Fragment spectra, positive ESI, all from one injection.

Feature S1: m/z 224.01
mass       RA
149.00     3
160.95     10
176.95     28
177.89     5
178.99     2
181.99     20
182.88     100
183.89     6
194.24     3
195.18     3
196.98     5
Likely inorganic or metal-containing ion. Observed at 1.0 min.

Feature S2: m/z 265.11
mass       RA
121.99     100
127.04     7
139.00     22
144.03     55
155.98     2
[M]+ of C12H17N4OS, probably Thiamine, Cc1ncc(C[n+]2csc(CCO)c2C)c(N)n1. Class: Diazines. A better scan would help confirm this. Observed at 1.4 min.
Structure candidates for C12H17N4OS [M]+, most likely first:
Thiamine, Cc1ncc(C[n+]2csc(CCO)c2C)c(N)n1 (0.74)
Cc1nc(N)cc(C[n+]2csc(CCO)c2C)n1 (0.05)
none of these (0.21)

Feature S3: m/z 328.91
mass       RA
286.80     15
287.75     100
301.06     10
Likely inorganic or metal-containing ion. Observed at 3.5 min.

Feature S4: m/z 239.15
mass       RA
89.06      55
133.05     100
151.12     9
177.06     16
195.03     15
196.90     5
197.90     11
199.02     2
Best ion formula, uncertain: C10H23O6+. Observed at 5.9 min.

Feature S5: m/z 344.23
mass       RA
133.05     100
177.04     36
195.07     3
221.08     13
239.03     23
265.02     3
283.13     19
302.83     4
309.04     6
Best ion formula, uncertain: C14H34NO8+. A better scan would help confirm this. Observed at 8.1 min.

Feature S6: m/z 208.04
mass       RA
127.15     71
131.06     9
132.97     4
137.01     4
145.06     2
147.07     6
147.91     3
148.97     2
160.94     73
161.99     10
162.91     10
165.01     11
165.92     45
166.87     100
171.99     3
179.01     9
Likely inorganic or metal-containing ion. A better scan would help confirm this. Observed at 11.4 min.

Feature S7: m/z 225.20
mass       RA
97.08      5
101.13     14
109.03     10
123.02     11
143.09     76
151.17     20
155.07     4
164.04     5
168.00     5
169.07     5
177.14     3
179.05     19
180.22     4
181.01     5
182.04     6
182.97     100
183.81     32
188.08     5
Best ion formula, uncertain: C13H25N2O+. A better scan would help confirm this. Observed at 18.7 min.

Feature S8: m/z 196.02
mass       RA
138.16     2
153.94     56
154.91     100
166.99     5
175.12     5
Likely inorganic or metal-containing ion. A better scan would help confirm this. Observed at 20.2 min.

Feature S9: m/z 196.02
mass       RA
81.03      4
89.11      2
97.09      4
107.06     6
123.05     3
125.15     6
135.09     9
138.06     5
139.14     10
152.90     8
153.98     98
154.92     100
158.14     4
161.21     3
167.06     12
Likely inorganic or metal-containing ion. A better scan would help confirm this. Observed at 24.3 min.

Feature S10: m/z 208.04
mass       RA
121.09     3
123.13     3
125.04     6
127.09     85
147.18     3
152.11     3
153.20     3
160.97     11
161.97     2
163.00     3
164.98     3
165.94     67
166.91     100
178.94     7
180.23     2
Likely inorganic or metal-containing ion. A better scan would help confirm this. Observed at 24.9 min.

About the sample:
Species: Thalassiosira pseudonana
Instrument: Thermo Scientific LTQ FT Ultra
Study design: The study characterizes dissolved organic matter produced by the diatom Thalassiosira pseudonana using untargeted metabolomics. It profiles both intracellular (endo) and extracellular (exo) metabolites.
Sample metadata: method: reverse phase LC, LTQ FT Ultra, ESI positive; extract: 90:10 water:acetonitrile
Data set: MetaboLights MTBLS144 - GNPS Dissolved organic matter produced by Thalassiosira pseudonana
Accession: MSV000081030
